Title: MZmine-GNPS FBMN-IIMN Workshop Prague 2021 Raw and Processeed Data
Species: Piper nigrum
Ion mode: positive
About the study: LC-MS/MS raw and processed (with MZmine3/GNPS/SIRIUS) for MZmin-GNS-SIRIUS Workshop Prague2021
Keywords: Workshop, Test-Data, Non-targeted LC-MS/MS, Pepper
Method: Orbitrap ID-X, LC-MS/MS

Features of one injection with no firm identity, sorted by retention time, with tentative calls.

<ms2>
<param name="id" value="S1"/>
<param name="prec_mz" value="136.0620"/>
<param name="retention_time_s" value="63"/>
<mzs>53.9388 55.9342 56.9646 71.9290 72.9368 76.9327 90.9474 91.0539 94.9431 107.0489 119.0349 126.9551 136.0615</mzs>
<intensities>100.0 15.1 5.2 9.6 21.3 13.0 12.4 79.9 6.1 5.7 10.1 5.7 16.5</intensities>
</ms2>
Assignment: The ion is C5H6N5+. Some main peaks are unassigned, so the spectrum may be mixed.

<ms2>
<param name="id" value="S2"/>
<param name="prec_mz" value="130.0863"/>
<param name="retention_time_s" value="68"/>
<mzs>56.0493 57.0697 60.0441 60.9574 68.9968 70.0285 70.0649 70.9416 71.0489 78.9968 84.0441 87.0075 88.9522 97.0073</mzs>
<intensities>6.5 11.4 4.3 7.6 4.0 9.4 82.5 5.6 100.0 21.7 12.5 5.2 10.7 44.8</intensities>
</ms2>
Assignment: C6H12NO2+; most likely C6H11NO2 as [M+H]+. No structure assigned. (p = 0.75).
Assigned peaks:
56.0493 C3H6N+ (C3H6O2 lost)
57.0697 C4H9+ (C2H3NO2 lost)
60.0441 C2H6NO+ (C4H6O lost)
68.9968 C3HO2+ (C3H11N lost)
70.0285 C3H4NO+ (C3H8O lost)
70.0649 C4H8N+ (C2H4O2 lost)
71.0489 C4H7O+ (C2H5NO lost)
84.0441 C4H6NO+ (C2H6O lost)
Candidates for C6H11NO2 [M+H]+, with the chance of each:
4-Acetamidobutanal, CC(=O)NCCCC=O, p=23%
not listed, p=77%

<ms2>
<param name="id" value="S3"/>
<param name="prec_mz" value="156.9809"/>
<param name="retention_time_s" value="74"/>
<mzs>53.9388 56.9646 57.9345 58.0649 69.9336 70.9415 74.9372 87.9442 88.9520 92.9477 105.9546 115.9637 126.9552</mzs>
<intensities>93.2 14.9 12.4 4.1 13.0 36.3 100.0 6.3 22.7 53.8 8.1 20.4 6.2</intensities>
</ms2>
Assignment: Likely inorganic or metal-containing ion. (p = 0.65)

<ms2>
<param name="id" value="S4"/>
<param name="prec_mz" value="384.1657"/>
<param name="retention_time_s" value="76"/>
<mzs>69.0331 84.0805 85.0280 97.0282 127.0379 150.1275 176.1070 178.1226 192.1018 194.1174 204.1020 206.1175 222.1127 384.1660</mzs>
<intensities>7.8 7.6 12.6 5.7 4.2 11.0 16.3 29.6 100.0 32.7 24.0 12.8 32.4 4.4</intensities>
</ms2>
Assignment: Best ion formula, uncertain: C18H26NO8+. (p = 0.83).
Assigned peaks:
69.0331 C4H5O+
84.0805 C5H10N+
85.0280 C4H5O2+
97.0282 C5H5O2+
127.0379 C6H7O3+
150.1275 C10H16N+
176.1070 C11H14NO+
178.1226 C11H16NO+
192.1018 C11H14NO2+
194.1174 C11H16NO2+
204.1020 C12H14NO2+
206.1175 C12H16NO2+
222.1127 C12H16NO3+
384.1660 C18H26NO8+ (precursor)

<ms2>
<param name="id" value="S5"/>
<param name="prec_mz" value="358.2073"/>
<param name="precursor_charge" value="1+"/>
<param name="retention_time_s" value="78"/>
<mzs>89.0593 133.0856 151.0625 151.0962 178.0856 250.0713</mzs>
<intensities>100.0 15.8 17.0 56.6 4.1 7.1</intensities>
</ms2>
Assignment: Formula candidates: C14H32NO9+ 0.73. The first would be C14H28O9 as [M+NH4]+. Under C14H32NO9+: fragments: 178.0856 C10H12NO2+, 151.0962 C6H15O4+, 133.0856 C6H13O3+, 89.0593 C4H9O2+.

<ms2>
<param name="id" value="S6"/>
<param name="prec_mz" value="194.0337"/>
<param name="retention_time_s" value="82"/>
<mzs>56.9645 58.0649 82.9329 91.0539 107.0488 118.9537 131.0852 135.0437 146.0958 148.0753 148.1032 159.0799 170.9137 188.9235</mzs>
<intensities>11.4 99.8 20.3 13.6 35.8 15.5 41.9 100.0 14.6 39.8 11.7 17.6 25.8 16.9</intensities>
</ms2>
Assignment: Small ions: 58.0649 C3H8N+.

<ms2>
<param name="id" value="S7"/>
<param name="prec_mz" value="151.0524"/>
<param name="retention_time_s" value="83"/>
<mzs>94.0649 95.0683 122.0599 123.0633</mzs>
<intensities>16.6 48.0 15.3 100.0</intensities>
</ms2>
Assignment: Unknown.

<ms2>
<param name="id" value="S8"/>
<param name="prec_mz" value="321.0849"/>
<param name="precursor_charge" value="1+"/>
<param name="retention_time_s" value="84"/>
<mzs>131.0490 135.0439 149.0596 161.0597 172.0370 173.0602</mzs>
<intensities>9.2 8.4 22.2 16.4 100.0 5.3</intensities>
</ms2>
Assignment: Formula candidates: C11H18N2O7P+ 0.50; C16H12F3N2O2+ 0.36; C16H14N2NaO4+ 0.08. The first would be C11H17N2O7P as [M+H]+. Under C11H18N2O7P+: assigned ions: 172.0370 C3H11NO5P+, 161.0597 C10H9O2+, 149.0596 C9H9O2+, 135.0439 C8H7O2+, 131.0490 C9H7O+.

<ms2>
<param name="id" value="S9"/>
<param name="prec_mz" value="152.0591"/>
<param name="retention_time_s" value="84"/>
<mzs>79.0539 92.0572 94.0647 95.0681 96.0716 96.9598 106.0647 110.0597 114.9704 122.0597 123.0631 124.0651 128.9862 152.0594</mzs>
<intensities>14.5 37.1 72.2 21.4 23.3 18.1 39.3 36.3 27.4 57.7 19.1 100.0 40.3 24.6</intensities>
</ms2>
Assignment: Small ions: 122.0597 C7H8NO+, 110.0597 C6H8NO+, 106.0647 C7H8N+, 94.0647 C6H8N+, 79.0539 C6H7+.

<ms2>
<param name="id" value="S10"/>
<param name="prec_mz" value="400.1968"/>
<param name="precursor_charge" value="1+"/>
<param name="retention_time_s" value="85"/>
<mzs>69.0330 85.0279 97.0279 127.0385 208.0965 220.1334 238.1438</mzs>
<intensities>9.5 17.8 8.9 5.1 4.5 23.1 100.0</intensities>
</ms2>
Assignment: C19H30NO8+; most likely C19H29NO8 as [M+H]+. No structure assigned. (p = 0.89).
Assigned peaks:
69.0330 C4H5O+
85.0279 C4H5O2+
97.0279 C5H5O2+
127.0385 C6H7O3+
208.0965 C11H14NO3+
220.1334 C13H18NO2+
238.1438 C13H20NO3+

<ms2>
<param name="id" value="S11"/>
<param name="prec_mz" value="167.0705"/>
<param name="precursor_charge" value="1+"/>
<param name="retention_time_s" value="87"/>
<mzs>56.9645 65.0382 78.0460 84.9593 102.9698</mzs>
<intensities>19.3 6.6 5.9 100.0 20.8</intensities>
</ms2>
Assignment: The ion is C9H11O3+. Possibly formed in the source. Some main peaks are unassigned, so the spectrum may be mixed.

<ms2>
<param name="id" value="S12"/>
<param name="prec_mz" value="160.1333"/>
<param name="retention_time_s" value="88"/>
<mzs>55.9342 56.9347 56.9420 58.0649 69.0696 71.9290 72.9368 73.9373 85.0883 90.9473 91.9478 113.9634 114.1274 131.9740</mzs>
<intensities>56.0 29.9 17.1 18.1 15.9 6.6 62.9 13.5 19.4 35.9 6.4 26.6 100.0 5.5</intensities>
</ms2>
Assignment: The ion is C8H18NO2+. Some main peaks are unassigned, so the spectrum may be mixed.

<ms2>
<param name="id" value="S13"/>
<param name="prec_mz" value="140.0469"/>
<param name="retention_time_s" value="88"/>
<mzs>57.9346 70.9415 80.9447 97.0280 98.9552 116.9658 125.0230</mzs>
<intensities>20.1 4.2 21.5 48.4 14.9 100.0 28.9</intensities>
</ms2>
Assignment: Small ions: 125.0230 C6H5O3+, 97.0280 C5H5O2+.

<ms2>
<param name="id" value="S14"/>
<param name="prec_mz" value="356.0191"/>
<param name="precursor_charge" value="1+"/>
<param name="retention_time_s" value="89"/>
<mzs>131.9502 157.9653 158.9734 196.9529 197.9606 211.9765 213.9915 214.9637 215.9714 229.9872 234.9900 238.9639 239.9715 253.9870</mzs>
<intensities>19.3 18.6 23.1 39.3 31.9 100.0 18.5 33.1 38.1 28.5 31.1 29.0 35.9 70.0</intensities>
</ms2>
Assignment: Likely inorganic or metal-containing ion. (p = 0.80)

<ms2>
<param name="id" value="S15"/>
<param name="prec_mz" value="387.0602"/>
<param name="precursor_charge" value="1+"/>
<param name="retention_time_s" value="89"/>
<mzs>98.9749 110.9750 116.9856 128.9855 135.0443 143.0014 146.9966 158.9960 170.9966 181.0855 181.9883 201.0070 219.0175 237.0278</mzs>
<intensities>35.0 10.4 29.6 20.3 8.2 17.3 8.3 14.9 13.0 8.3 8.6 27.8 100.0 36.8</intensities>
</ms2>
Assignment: Probably not a sample metabolite as such: calcium adduct ion, CaC15H18NO7Na+. (p = 0.51)
